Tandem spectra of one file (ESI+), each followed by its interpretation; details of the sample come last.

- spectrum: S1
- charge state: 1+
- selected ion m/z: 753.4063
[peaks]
71.0497 392 C4H7O+
85.0290 951 C4H5O2+
125.0963 153 C8H13O+
129.0548 391 C6H9O3+
147.0653 174 C6H11O4+
265.1589 314 C19H21O+
283.1691 428 C19H23O2+
301.1793 1000 C19H25O3+
391.2643 131 C27H35O2+
409.2733 413 C27H37O3+
427.2834 390 C27H39O4+
445.2945 556 C27H41O5+
463.2307 468 C25H35O8+
609.2889 314 C31H45O12+
END
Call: Ion C39H61O14+, likely [M+H]+ of C39H60O14; structure open. Confidence 0.89. RT = 6.3 min

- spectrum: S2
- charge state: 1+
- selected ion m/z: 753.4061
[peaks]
71.0498 411 C4H7O+
85.0290 986 C4H5O2+
129.0546 461 C6H9O3+
147.0653 185 C6H11O4+
247.1480 98 C19H19+
265.1587 279 C19H21O+
283.1691 409 C19H23O2+
301.1797 1000 C19H25O3+
409.2737 409 C27H37O3+
427.2837 540 C27H39O4+
445.2950 602 C27H41O5+
463.2314 406 C25H35O8+
605.3319 124 C33H49O10+
609.2886 258 C31H45O12+
END
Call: Ion C39H61O14+, likely [M+H]+ of C39H60O14; structure open. Confidence 0.89. RT = 6.3 min

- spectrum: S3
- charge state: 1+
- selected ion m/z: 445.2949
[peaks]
69.0705 96 C5H9+
125.0962 115 C8H13O+
265.1584 209
267.1744 85 C19H23O+
269.1900 127 C19H25O+
283.1685 303 C19H23O2+
285.1853 92 C19H25O2+
295.2060 88 C21H27O+
301.1796 1000 C19H25O3+
313.2146 95
391.2614 81
409.2747 340 C27H37O3+
427.2843 269 C27H39O4+
445.2941 421 C27H41O5+ (precursor)
END
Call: Ion C27H41O5+, likely [M+H]+ of C27H40O5; structure open. Confidence 0.79. RT = 6.3 min

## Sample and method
Species: Beaucarnea recurvata
Mass spectrometer: Orbitrap Fusion
Material: leaf
Setting: botanical garden, adult live plants
Data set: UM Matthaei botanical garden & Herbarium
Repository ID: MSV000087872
